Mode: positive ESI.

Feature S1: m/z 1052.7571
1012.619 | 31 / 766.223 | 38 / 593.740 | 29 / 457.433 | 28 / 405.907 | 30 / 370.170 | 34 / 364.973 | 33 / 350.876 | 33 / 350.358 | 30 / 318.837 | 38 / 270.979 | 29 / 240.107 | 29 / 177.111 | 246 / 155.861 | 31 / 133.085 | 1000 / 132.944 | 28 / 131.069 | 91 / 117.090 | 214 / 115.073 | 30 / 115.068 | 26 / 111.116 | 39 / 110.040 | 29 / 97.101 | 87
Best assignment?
C52H110NO19+; most likely C52H106O19 as [M+NH4]+. No structure assigned. Estimated probability 0.78. Retention time: 21.0 min.
Chance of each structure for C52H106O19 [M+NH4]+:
CCCCCCCCCCCCCCCCOCCOCCOCCOCCOCCOCCOCCOCCOCCOCCOCCOCCOCCOCCOCCOCCOCCOCCO: 45%
none of these: 55%
Assigned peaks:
97.101 = C7H13+
117.090 = C6H13O2+
131.069 = C6H11O3+
133.085 = C6H13O3+
177.111 = C8H17O4+

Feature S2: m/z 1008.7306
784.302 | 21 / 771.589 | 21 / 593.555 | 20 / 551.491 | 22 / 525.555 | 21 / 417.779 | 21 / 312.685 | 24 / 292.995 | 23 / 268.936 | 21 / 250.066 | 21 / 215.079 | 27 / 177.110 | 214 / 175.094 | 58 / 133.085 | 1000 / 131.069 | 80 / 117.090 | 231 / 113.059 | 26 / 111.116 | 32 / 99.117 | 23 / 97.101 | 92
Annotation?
[M+NH4]+ of C50H102O18; a weak lead is CCCCCCCCCCCCCCCCOCCOCCOCCOCCOCCOCCOCCOCCOCCOCCOCCOCCOCCOCCOCCOCCOCCO or something close to it. Estimated probability 0.52. Retention time: 21.1 min.
Chance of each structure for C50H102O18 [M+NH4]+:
CCCCCCCCCCCCCCCCOCCOCCOCCOCCOCCOCCOCCOCCOCCOCCOCCOCCOCCOCCOCCOCCOCCO: 52%
none of these: 48%
Assigned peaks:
97.101 = C7H13+
117.090 = C6H13O2+
131.069 = C6H11O3+
133.085 = C6H13O3+
175.094 = C8H15O4+
177.110 = C8H17O4+

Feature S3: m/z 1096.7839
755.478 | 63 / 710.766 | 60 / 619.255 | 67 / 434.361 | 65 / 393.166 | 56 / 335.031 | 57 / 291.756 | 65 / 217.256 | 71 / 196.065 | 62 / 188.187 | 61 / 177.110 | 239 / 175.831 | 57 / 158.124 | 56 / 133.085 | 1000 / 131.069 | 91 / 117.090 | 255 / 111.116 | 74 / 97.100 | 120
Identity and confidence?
C54H114NO20+; most likely C54H110O20 as [M+NH4]+. No structure assigned. Estimated probability 0.76. Retention time: 20.7 min.
Chance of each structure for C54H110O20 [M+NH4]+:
CCCCCCCCCCCCCCCCOCCOCCOCCOCCOCCOCCOCCOCCOCCOCCOCCOCCOCCOCCOCCOCCOCCOCCOCCO: 45%
none of these: 55%
Assigned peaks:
97.100 = C7H13+
111.116 = C8H15+
117.090 = C6H13O2+
131.069 = C6H11O3+
133.085 = C6H13O3+
177.110 = C8H17O4+
393.166 = C24H25O5+
434.361 = C27H48NO3+

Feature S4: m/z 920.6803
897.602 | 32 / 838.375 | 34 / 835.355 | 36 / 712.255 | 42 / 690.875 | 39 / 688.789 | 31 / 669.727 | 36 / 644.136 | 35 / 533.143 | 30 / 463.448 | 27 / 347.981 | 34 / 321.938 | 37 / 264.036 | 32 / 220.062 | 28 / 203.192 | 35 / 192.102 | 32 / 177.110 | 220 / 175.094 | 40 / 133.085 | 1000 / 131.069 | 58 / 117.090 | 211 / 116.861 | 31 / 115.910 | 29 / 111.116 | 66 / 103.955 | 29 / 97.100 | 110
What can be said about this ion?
C46H98NO16+; most likely C46H94O16 as [M+NH4]+. No structure assigned. Estimated probability 0.78. Retention time: 21.5 min.
Chance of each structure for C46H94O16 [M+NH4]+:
CCCCCCCCCCCCCCCCOCCOCCOCCOCCOCCOCCOCCOCCOCCOCCOCCOCCOCCOCCOCCO: 45%
none of these: 55%
Assigned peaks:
97.100 = C7H13+
111.116 = C8H15+
117.090 = C6H13O2+
131.069 = C6H11O3+
133.085 = C6H13O3+
177.110 = C8H17O4+

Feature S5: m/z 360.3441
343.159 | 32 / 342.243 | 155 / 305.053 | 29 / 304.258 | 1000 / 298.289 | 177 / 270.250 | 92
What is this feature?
Tentative composition C21H46NO3+. This scan alone may not settle the call. Retention time: 20.5 min.

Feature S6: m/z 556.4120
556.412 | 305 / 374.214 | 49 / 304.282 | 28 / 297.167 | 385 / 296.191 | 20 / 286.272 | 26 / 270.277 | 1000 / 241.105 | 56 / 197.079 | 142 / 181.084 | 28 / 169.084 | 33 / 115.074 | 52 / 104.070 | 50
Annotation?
Low-mass fragments fit 115.074 C6H11O2+, 104.070 C4H10NO2+. Retention time: 21.6 min.

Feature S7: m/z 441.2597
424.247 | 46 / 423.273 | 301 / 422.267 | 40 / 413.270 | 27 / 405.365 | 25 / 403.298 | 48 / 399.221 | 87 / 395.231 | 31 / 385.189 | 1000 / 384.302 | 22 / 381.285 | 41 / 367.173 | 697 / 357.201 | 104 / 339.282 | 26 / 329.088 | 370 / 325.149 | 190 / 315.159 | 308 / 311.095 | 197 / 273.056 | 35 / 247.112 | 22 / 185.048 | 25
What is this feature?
The ion is C27H37O5+. This scan alone may not settle the call. Some main peaks are unassigned, so the spectrum may be mixed. Retention time: 20.5 min.

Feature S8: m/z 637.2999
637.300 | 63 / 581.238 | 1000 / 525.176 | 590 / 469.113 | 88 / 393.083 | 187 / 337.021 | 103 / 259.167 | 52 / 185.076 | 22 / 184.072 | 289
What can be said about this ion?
Tentatively CC(C)(C)c1ccc(OP2(=O)OCC3(CO2)COP(=O)(Oc2ccc(C(C)(C)C)cc2C(C)(C)C)OC3)c(C(C)(C)C)c1 (C33H50O8P2, [M+H]+). This scan alone may not settle the call. Estimated probability 0.60. Retention time: 21.2 min.
Chance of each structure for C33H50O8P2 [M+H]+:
CC(C)(C)c1ccc(OP2(=O)OCC3(CO2)COP(=O)(Oc2ccc(C(C)(C)C)cc2C(C)(C)C)OC3)c(C(C)(C)C)c1: 60%
none of these: 40%
Assigned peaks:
184.072 = C9H12O4+•
259.167 = C17H23O2+
337.021 = C11H15O8P2+
393.083 = C15H23O8P2+
469.113 = C21H27O8P2+
525.176 = C25H35O8P2+
581.238 = C29H43O8P2+ (loss of C4H8)
637.300 = C33H51O8P2+ (precursor)

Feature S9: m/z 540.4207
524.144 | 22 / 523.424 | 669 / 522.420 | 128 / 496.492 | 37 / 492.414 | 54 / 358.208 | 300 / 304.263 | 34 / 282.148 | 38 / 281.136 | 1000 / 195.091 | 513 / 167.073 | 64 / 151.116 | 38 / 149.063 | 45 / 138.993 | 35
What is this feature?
Tentative composition C31H58NO6+. This scan alone may not settle the call. Retention time: 20.6 min.

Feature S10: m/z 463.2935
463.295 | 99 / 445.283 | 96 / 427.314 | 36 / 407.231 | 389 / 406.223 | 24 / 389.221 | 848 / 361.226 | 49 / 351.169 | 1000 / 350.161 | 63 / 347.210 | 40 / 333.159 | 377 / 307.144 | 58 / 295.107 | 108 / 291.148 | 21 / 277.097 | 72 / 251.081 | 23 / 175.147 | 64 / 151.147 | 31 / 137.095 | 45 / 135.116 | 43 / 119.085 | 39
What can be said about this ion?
Neutral losses: C4H8 to 407.231. Candidate ion formulas, none certain: C27H44O4P+ (97% of fragment height). Retention time: 20.8 min.

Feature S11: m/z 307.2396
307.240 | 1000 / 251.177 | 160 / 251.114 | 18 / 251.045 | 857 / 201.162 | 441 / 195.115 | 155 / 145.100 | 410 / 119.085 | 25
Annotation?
Neutral losses: C4H8 to 251.177. Low-mass fragments fit 145.100 C11H13+. Retention time: 20.7 min.

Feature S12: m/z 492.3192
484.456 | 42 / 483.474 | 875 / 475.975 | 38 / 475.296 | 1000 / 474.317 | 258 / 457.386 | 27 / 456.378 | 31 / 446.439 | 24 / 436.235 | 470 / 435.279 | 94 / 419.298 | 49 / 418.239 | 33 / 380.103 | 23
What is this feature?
Tentative composition C28H47NO4P+. Another ion of the same compound would help confirm this. Retention time: 21.6 min.

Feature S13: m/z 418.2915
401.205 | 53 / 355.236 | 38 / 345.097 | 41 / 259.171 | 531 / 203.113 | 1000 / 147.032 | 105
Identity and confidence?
Tentative composition C25H40NO4+. Estimated probability 0.76. Retention time: 21.0 min.

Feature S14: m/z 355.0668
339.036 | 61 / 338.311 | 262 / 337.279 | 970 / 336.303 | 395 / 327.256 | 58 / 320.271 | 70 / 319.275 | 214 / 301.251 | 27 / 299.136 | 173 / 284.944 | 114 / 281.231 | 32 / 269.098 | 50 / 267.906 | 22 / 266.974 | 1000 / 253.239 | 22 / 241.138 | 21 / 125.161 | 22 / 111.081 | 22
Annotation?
Likely siloxane background ion. This scan alone may not settle the call. Estimated probability 0.93. Retention time: 21.4 min.

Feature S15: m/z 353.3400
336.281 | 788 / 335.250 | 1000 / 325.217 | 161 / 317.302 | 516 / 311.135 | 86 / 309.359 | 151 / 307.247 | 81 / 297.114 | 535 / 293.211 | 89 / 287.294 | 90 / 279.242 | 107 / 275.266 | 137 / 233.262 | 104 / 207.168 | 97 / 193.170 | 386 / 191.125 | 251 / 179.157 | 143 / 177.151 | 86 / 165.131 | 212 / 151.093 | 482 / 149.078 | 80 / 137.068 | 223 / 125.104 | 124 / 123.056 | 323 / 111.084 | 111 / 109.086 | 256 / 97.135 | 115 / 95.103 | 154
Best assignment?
The ion is C23H45O2+. This scan alone may not settle the call. Some main peaks are unassigned, so the spectrum may be mixed. Retention time: 20.9 min.

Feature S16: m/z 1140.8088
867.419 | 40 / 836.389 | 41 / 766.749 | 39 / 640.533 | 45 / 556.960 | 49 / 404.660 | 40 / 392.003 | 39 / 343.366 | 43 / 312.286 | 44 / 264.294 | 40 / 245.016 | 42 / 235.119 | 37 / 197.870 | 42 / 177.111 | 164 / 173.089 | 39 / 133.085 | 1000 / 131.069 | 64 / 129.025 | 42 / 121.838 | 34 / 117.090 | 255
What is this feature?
[M+NH4]+ of C56H114O21; a weak lead is Polyethylene glycol cetyl ether, CCCCCCCCCCCCCCCCOCCOCCOCCOCCOCCOCCOCCOCCOCCOCCOCCOCCOCCOCCOCCOCCOCCOCCOCCOCCO or something close to it. Estimated probability 0.50. Retention time: 20.6 min.
Chance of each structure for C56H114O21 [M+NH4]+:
Polyethylene glycol cetyl ether, CCCCCCCCCCCCCCCCOCCOCCOCCOCCOCCOCCOCCOCCOCCOCCOCCOCCOCCOCCOCCOCCOCCOCCOCCOCCO: 50%
CC(C)CCCCCCCCCCCCCOCCOCCOCCOCCOCCOCCOCCOCCOCCOCCOCCOCCOCCOCCOCCOCCOCCOCCOCCOCCO: 3%
none of these: 47%
Assigned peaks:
117.090 = C6H13O2+
131.069 = C6H11O3+
133.085 = C6H13O3+
177.111 = C8H17O4+
312.286 = C19H38NO2+

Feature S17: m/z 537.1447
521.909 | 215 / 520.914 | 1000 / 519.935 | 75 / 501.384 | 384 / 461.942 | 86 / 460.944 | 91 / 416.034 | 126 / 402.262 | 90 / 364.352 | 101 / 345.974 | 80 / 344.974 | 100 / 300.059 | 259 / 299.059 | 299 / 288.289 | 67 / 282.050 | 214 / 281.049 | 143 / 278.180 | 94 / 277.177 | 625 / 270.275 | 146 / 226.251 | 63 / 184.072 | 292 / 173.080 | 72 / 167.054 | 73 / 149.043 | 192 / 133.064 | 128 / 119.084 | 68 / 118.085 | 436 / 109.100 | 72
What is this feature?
Low-mass fragments fit 173.080 C8H13O4+, 149.043 C5H9O5+, 118.085 C5H12NO2+, 109.100 C8H13+. Retention time: 21.4 min.

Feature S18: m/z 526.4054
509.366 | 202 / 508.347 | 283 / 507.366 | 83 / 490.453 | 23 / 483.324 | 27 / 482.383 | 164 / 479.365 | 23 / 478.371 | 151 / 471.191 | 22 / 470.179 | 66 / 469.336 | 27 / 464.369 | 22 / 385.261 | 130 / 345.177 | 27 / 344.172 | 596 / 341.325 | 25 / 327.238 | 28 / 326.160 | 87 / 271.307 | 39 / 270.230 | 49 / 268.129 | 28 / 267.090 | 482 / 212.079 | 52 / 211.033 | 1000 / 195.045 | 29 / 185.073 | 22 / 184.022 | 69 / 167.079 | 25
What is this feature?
Tentative composition C30H56NO6+. This scan alone may not settle the call. Retention time: 20.6 min.

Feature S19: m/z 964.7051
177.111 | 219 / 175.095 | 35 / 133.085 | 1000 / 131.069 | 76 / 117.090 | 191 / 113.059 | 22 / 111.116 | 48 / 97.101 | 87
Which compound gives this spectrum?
C48H102NO17+; most likely C48H98O17 as [M+NH4]+. No structure assigned. Class: Organooxygen compounds. Estimated probability 0.83. Retention time: 21.3 min.
Chance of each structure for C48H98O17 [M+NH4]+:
CCCCCCCCCCCCCCCCOCCOCCOCCOCCOCCOCCOCCOCCOCCOCCOCCOCCOCCOCCOCCOCCO: 47%
none of these: 53%
Assigned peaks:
97.101 = C7H13+
111.116 = C8H15+
117.090 = C6H13O2+
131.069 = C6H11O3+
133.085 = C6H13O3+
177.111 = C8H17O4+

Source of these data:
Organism: Homo sapiens
Acquired on: LTQ Orbitrap Velos
Study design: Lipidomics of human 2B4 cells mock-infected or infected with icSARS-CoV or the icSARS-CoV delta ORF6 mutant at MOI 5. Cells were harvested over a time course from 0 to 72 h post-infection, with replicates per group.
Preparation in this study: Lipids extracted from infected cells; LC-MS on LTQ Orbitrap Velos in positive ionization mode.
Strain: 2B4
Method: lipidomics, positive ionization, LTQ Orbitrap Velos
Dose: MOI 5
Treatment: icSARS-CoV infection
Material: cells
Time: 36 h post-infection
Data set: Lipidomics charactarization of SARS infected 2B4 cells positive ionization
